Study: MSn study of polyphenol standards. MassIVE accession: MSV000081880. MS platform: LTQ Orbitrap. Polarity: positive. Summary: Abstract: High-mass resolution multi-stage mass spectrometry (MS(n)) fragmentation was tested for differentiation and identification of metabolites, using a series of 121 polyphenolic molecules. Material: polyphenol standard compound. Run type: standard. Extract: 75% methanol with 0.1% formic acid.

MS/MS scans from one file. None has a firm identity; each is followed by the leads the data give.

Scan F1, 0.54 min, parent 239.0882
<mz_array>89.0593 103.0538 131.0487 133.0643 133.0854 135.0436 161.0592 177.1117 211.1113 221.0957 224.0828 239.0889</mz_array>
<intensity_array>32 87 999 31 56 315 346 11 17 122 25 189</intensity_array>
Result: No confident match or formula.

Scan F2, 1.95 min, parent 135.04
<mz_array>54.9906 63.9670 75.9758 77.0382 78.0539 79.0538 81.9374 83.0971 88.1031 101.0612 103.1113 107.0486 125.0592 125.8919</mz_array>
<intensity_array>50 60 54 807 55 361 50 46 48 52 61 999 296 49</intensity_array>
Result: Unknown.

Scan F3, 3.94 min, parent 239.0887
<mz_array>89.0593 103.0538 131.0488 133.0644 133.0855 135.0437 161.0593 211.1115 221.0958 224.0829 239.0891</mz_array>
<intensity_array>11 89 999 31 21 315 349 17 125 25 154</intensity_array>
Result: No annotation.

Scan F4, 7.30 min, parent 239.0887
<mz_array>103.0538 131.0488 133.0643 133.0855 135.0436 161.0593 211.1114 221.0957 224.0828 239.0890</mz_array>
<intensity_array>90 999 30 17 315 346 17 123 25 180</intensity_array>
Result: Not annotated.

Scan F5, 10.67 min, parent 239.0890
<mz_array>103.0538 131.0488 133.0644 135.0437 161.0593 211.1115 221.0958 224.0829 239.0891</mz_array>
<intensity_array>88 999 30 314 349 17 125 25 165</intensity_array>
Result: Unknown.

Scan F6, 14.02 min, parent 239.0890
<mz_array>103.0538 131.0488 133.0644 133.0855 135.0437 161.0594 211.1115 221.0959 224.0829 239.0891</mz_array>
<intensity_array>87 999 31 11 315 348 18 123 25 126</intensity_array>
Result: No confident match or formula.
